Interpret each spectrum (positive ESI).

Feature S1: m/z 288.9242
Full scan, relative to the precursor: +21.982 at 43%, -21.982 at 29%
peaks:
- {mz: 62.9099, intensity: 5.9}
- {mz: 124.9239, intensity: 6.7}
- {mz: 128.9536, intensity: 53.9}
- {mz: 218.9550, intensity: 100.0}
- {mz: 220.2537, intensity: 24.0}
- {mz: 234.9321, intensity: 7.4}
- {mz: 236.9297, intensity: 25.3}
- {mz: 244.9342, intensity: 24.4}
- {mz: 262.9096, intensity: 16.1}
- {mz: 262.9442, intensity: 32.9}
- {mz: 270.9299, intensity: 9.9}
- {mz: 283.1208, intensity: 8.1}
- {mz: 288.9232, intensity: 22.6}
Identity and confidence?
Likely inorganic or metal-containing ion. Estimated probability 0.80. RT 24.5 min. CE 35.

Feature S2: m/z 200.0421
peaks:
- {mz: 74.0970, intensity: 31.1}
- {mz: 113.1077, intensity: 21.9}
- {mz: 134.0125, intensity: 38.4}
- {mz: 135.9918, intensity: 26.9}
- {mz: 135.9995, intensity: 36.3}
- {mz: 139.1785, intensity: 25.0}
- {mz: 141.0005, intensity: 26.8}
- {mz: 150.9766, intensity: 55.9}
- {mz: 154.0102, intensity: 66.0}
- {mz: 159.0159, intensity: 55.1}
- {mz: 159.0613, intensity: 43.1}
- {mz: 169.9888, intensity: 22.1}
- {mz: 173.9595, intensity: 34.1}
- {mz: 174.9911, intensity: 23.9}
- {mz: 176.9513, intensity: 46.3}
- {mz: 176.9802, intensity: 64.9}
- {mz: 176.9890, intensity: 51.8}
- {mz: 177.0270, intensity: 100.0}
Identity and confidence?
Unknown. The spectrum may be mixed. RT 24.6 min. CE 35.

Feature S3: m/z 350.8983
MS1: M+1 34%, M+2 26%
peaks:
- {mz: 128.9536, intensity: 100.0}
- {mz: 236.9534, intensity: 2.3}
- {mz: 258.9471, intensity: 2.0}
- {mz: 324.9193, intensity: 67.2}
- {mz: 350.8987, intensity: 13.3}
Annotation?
Likely inorganic or metal-containing ion. Estimated probability 0.80. RT 24.5 min. CE 35.

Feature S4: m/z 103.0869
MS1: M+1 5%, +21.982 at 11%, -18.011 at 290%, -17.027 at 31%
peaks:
- {mz: 53.9903, intensity: 3.0}
- {mz: 58.0658, intensity: 4.9, label: "C3H8N+"}
- {mz: 59.0612, intensity: 100.0, label: "C2H7N2+"}
- {mz: 60.0451, intensity: 11.9, label: "C2H6NO+"}
- {mz: 60.9585, intensity: 3.0}
- {mz: 62.0607, intensity: 4.5, label: "C2H8NO+"}
- {mz: 64.0517, intensity: 3.1}
- {mz: 72.0451, intensity: 5.0, label: "C3H6NO+"}
- {mz: 80.0350, intensity: 34.5}
- {mz: 85.0765, intensity: 11.4, label: "C4H9N2+"}
- {mz: 100.0247, intensity: 13.9}
- {mz: 103.0870, intensity: 19.8, label: "C4H11N2O+ (precursor)"}
What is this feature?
C4H11N2O+; most likely C4H10N2O as [M+H]+. No structure assigned. This scan alone may not settle the call. Estimated probability 0.86. RT 24.3 min. CE 35.
Chance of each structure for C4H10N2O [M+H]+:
  0.08 2,5-dimethyl-1,3,4-oxadiazolidine, CC1NNC(C)O1
  0.03 3,5-dimethyl-1,2,4-oxadiazolidine, CC1NOC(C)N1
  0.89 not listed

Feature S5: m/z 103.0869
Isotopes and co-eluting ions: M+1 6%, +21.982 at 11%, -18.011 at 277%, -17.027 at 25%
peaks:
- {mz: 58.0659, intensity: 3.9}
- {mz: 59.0611, intensity: 100.0, label: "C2H7N2+"}
- {mz: 60.0450, intensity: 10.4, label: "C2H6NO+"}
- {mz: 61.0403, intensity: 4.0}
- {mz: 62.0607, intensity: 3.0}
- {mz: 72.0450, intensity: 3.7}
- {mz: 80.0350, intensity: 21.5}
- {mz: 85.0764, intensity: 11.1, label: "C4H9N2+"}
- {mz: 86.0604, intensity: 3.5}
- {mz: 100.0245, intensity: 7.9}
- {mz: 103.0868, intensity: 13.6, label: "C4H11N2O+ (precursor)"}
Identity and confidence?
C4H11N2O+; most likely C4H10N2O as [M+H]+. No structure assigned. Estimated probability 0.89. RT 24.5 min. CE 35.
Chance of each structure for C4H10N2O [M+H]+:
  0.09 2,5-dimethyl-1,3,4-oxadiazolidine, CC1NNC(C)O1
  0.03 3,5-dimethyl-1,2,4-oxadiazolidine, CC1NOC(C)N1
  0.88 not listed

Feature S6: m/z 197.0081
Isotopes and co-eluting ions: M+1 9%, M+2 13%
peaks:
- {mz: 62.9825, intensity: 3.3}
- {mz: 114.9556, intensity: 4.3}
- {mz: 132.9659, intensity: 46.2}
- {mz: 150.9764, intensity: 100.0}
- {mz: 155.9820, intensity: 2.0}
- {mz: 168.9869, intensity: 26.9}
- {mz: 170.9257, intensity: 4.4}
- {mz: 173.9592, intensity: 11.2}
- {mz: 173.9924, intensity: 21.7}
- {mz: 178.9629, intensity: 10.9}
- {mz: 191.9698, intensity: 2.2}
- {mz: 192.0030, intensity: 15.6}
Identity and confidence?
Likely inorganic or metal-containing ion. Estimated probability 0.80. RT 24.6 min. CE 35.

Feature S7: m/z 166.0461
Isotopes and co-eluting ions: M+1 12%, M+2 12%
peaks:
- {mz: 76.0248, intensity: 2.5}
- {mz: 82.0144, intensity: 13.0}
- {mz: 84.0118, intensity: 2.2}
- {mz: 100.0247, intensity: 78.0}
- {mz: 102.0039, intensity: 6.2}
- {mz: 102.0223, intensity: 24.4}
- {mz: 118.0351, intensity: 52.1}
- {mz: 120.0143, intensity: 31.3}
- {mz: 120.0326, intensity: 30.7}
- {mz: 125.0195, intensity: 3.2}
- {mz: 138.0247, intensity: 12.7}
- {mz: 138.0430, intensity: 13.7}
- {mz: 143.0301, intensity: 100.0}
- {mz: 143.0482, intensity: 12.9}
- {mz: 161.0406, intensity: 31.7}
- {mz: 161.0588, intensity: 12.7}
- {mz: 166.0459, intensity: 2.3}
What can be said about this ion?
Probably not a sample metabolite as such: magnesium adduct ion, MgC5H8N3O2+. Estimated probability 0.85. RT 24.4 min. CE 35.

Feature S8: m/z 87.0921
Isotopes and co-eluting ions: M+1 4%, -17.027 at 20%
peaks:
- {mz: 53.0394, intensity: 2.9}
- {mz: 58.0659, intensity: 3.4}
- {mz: 70.0658, intensity: 100.0, label: "C4H8N+"}
- {mz: 87.0922, intensity: 23.7, label: "C4H11N2+ (precursor)"}
Best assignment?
C4H11N2+; most likely C4H10N2 as [M+H]+. No structure assigned. Estimated probability 0.85. RT 24.4 min. CE 35.
Chance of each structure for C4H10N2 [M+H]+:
  0.11 2-methylprop-1-ene-1,1-diamine, CC(C)=C(N)N
  0.04 1-imino-2-methylpropan-2-amine, CC(C)(N)C=N
  0.04 but-3-ene-1,1-diamine, C=CCC(N)N
  0.04 2-(methylideneamino)propan-2-amine, C=NC(C)(C)N
  0.03 pyrrolidin-3-amine, NC1CCNC1
  0.74 not listed

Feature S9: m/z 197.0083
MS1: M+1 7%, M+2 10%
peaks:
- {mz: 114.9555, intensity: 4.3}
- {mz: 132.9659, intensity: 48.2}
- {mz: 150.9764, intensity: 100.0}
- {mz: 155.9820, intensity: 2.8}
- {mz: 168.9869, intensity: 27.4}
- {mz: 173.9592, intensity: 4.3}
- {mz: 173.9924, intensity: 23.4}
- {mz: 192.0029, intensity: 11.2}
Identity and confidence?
Likely inorganic or metal-containing ion. Estimated probability 0.80. RT 24.4 min. CE 35.

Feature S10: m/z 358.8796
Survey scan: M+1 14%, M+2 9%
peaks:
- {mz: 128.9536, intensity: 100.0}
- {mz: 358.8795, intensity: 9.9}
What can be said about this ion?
Likely inorganic or metal-containing ion. Estimated probability 0.80. RT 24.6 min. CE 35.

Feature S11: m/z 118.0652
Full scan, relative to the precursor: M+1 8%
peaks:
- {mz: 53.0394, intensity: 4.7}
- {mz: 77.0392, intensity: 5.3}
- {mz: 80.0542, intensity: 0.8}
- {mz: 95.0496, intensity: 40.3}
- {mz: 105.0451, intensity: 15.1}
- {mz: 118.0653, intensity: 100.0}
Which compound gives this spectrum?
Tentative composition C8H8N+. RT 24.4 min. CE 35.

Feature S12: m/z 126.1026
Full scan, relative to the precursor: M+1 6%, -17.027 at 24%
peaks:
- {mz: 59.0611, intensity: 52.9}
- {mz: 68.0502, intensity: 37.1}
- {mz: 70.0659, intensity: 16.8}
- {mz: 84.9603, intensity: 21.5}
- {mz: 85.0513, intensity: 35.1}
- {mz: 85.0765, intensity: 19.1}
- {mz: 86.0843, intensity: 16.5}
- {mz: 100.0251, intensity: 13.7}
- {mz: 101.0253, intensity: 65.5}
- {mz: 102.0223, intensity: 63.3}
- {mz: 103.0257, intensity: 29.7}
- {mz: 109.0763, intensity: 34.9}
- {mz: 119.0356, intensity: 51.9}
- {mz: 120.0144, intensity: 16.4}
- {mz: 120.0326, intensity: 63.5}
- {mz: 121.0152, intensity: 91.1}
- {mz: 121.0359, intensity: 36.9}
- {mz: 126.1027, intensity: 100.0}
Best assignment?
C6H12N3+; most likely C6H11N3 as [M+H]+. No structure assigned. RT 24.4 min. CE 35.

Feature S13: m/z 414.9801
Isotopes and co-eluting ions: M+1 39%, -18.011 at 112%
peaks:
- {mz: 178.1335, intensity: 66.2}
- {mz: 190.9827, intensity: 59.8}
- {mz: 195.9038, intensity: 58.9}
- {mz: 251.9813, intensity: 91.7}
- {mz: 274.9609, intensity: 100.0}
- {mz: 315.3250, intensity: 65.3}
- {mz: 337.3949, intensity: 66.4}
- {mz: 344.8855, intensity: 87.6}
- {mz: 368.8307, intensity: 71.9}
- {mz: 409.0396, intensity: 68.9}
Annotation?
Likely inorganic or metal-containing ion. Estimated probability 0.65. RT 24.3 min. CE 35.

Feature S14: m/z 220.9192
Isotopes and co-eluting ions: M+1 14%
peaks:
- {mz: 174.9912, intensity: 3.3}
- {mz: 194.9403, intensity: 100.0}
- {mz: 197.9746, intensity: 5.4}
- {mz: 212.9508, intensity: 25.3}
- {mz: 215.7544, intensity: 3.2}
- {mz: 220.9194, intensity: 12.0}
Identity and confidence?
Likely inorganic or metal-containing ion. Estimated probability 0.80. RT 24.4 min. CE 35.

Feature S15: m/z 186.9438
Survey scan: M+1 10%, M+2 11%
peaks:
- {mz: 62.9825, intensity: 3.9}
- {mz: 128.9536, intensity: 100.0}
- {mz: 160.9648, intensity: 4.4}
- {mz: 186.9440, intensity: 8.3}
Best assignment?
Likely inorganic or metal-containing ion. Estimated probability 0.80. RT 24.6 min. CE 35.

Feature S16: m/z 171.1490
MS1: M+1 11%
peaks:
- {mz: 53.0393, intensity: 1.8}
- {mz: 55.0548, intensity: 2.4}
- {mz: 59.0763, intensity: 1.8}
- {mz: 72.0451, intensity: 44.4, label: "C3H6NO+"}
- {mz: 83.0861, intensity: 15.2, label: "C6H11+"}
- {mz: 86.0606, intensity: 2.5}
- {mz: 89.0715, intensity: 69.6, label: "C3H9N2O+"}
- {mz: 95.0492, intensity: 2.0}
- {mz: 96.0529, intensity: 5.3}
- {mz: 111.0918, intensity: 3.7, label: "C6H11N2+"}
- {mz: 125.1075, intensity: 74.0, label: "C7H13N2+"}
- {mz: 126.0914, intensity: 2.4}
- {mz: 130.9578, intensity: 7.2}
- {mz: 142.0042, intensity: 4.1}
- {mz: 148.9434, intensity: 4.5}
- {mz: 154.0862, intensity: 2.1}
- {mz: 166.9541, intensity: 2.1}
- {mz: 171.1491, intensity: 100.0, label: "C9H19N2O+ (precursor)"}
Best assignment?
Tentatively 3-Cyclohexyl-1,1-dimethylurea, CN(C)C(=O)NC1CCCCC1 (C9H18N2O, [M+H]+). Estimated probability 0.65. RT 24.6 min. CE 35.
Chance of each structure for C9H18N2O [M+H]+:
  0.65 3-Cyclohexyl-1,1-dimethylurea, CN(C)C(=O)NC1CCCCC1
  0.35 not listed

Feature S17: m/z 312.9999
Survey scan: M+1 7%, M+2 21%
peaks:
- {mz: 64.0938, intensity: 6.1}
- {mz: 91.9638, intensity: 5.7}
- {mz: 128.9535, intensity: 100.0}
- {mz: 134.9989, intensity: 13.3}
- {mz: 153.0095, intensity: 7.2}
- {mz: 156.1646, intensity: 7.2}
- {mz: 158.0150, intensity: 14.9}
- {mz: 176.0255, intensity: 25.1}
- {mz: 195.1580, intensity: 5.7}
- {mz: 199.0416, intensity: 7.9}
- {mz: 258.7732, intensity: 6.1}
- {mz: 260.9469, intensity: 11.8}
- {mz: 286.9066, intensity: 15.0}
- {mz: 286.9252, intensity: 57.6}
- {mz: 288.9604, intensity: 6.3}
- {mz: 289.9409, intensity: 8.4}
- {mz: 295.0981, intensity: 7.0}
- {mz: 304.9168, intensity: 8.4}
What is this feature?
Likely inorganic or metal-containing ion. Estimated probability 0.80. RT 24.5 min. CE 35.

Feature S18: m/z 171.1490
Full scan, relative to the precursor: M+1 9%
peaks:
- {mz: 55.0550, intensity: 4.2, label: "C4H7+"}
- {mz: 72.0451, intensity: 44.7, label: "C3H6NO+"}
- {mz: 73.1047, intensity: 1.8}
- {mz: 83.0861, intensity: 12.3, label: "C6H11+"}
- {mz: 86.0604, intensity: 2.5}
- {mz: 89.0714, intensity: 61.0, label: "C3H9N2O+"}
- {mz: 95.0496, intensity: 2.1}
- {mz: 96.0528, intensity: 4.4}
- {mz: 125.1074, intensity: 71.0, label: "C7H13N2+"}
- {mz: 130.9329, intensity: 5.6}
- {mz: 135.0324, intensity: 1.9}
- {mz: 142.0042, intensity: 2.1}
- {mz: 144.9967, intensity: 2.2}
- {mz: 148.9434, intensity: 13.3}
- {mz: 153.0909, intensity: 1.9}
- {mz: 154.0860, intensity: 2.6}
- {mz: 166.9539, intensity: 5.5}
- {mz: 171.1491, intensity: 100.0, label: "C9H19N2O+ (precursor)"}
Identity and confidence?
Tentatively 3-Cyclohexyl-1,1-dimethylurea, CN(C)C(=O)NC1CCCCC1 (C9H18N2O, [M+H]+). Estimated probability 0.65. RT 24.4 min. CE 35.
Chance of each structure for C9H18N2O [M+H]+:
  0.65 3-Cyclohexyl-1,1-dimethylurea, CN(C)C(=O)NC1CCCCC1
  0.35 not listed

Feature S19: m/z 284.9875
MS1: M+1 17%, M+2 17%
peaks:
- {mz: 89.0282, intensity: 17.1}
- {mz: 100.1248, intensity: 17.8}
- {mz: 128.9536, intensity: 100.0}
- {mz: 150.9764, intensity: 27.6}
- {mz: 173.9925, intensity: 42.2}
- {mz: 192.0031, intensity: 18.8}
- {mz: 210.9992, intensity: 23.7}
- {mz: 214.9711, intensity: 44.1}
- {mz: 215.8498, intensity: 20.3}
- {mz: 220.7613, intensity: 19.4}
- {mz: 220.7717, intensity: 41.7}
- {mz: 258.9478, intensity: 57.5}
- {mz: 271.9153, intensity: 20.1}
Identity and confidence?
Likely inorganic or metal-containing ion. Estimated probability 0.80. RT 24.3 min. CE 35.

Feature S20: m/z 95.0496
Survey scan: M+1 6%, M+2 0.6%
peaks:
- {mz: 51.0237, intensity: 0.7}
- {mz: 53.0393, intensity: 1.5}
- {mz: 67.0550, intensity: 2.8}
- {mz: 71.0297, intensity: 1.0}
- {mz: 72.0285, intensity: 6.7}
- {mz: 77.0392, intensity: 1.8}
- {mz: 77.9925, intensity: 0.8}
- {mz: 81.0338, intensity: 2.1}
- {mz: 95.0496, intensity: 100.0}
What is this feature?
Precursor loses H2O to 77.0392, CO to 67.0550, C2H2O to 53.0393. Small ions: 81.0338 C5H5O+, 77.0392 C6H5+. RT 24.4 min. CE 35.

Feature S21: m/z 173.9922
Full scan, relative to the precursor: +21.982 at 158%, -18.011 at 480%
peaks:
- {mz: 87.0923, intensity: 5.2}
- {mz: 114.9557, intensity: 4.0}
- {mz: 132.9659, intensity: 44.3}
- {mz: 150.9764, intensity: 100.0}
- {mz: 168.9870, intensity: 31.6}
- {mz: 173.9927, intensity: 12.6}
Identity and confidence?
Likely inorganic or metal-containing ion. Estimated probability 0.80. RT 24.5 min. CE 35.

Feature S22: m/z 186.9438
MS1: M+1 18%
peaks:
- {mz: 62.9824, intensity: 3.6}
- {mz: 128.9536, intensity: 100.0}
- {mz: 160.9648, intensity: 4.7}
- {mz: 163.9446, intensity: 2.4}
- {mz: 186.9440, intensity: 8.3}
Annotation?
Likely inorganic or metal-containing ion. Estimated probability 0.80. RT 24.4 min. CE 35.

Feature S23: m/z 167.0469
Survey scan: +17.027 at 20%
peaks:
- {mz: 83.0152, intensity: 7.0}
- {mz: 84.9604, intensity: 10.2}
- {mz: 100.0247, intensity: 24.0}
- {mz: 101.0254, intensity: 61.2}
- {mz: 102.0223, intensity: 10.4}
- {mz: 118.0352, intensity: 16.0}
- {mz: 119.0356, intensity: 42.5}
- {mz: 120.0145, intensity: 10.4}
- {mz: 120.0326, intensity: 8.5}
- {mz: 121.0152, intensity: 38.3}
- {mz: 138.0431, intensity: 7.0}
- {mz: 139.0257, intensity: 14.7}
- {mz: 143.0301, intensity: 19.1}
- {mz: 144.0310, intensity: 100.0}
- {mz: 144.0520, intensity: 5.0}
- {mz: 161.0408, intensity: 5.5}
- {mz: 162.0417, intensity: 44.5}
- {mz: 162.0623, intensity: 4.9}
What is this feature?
Unknown. RT 24.5 min. CE 35.

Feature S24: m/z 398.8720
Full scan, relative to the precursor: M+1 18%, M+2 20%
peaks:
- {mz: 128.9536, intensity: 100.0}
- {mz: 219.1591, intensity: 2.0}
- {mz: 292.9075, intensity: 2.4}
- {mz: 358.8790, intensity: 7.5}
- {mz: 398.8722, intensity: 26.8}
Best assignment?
Likely inorganic or metal-containing ion. Estimated probability 0.80. RT 24.6 min. CE 35.

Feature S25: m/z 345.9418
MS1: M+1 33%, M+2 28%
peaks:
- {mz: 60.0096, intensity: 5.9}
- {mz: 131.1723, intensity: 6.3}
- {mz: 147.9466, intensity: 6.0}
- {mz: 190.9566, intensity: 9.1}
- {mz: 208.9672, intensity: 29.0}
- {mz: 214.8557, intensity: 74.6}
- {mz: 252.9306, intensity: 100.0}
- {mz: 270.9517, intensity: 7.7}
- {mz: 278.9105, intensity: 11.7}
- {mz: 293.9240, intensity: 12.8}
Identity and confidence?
Likely inorganic or metal-containing ion. Estimated probability 0.65. RT 24.3 min. CE 35.

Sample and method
Mass spectrometer: Q Exactive
Sample: latitude and longitude as deposited: 48.15 N, 123.01 W; time: 0 hours; material: marine particulate matter on filter; setting: Puget Sound seawater, 8 m depth, summer; method: HILIC positive mode DDA; treatment: unamended control (no labelled homarine)
Data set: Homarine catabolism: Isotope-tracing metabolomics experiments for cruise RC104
